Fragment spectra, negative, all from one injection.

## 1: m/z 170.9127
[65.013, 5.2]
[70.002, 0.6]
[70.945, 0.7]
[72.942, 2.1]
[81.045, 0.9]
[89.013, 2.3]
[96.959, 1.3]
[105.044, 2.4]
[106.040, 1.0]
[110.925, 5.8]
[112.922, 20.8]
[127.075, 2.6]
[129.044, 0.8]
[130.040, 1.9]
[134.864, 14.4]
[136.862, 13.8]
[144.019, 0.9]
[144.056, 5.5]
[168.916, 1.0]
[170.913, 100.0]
Reads as inorganic or metal-containing ion. (p = 0.80) The spectrum may be mixed. Observed at 10.4 min. CE 35.

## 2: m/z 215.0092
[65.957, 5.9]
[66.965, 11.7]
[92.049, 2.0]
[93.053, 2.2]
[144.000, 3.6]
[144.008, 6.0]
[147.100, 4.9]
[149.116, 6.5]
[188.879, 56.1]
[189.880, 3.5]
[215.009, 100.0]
Reads as inorganic or metal-containing ion. This scan alone may not settle the call. (p = 0.78) The spectrum may be mixed. Observed at 10.4 min. CE 35.

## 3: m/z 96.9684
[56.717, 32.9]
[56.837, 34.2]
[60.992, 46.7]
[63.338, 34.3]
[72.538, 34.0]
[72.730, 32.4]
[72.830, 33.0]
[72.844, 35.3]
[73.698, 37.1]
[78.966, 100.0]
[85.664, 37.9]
Reads as inorganic or metal-containing ion. This scan alone may not settle the call. (p = 0.78). Observed at 10.5 min. CE 35.

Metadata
Instrument: Q Exactive
This injection: method: HILIC negative mode DDA; run type: blank
Dataset: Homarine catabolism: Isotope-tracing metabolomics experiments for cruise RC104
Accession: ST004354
